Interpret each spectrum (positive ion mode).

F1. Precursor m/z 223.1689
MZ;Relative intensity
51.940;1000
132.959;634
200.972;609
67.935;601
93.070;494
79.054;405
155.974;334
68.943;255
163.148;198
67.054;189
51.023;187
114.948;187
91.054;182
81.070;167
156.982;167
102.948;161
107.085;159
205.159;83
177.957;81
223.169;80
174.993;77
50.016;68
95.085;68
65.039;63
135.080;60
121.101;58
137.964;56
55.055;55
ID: Likely formula C14H22O2 ([M+H]+, ion C14H23O2+). Much of the strong signal is not assigned to this ion. Retention time: 15.5 min.

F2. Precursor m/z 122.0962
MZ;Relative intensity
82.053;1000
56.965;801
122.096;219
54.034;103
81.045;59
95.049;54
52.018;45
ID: Likely formula C8H11N ([M+H]+, ion C8H12N+). Much of the strong signal is not assigned to this ion. Retention time: 15.5 min.

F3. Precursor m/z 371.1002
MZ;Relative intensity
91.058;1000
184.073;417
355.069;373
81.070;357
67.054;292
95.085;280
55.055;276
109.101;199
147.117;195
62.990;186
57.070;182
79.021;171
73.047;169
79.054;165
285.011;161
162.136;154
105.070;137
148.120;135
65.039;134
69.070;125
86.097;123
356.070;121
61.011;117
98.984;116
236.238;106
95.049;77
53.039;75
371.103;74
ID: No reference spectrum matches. No confident formula. Fragments with one fitting formula: 147.117 C11H15+, 109.101 C8H13+, 105.070 C8H9+, 95.085 C7H11+, 95.049 C6H7O+, 86.097 C5H12N+, 81.070 C6H9+, 79.054 C6H7+, 69.070 C5H9+, 67.054 C5H7+, 65.039 C5H5+, 57.070 C4H9+, 55.055 C4H7+, 53.039 C4H5+. Retention time: 15.5 min.

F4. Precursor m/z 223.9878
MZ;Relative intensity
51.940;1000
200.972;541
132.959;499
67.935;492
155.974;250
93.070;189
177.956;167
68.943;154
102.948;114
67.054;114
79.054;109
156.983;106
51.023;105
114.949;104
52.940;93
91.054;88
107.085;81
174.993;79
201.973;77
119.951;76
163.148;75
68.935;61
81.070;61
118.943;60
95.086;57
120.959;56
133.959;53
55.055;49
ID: Reads as inorganic or metal-containing ion. Retention time: 15.4 min.

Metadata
Sample origin: Homo sapiens
Instrument: Q Exactive
Clinical group: first episode psychosis
Material: plasma
Project: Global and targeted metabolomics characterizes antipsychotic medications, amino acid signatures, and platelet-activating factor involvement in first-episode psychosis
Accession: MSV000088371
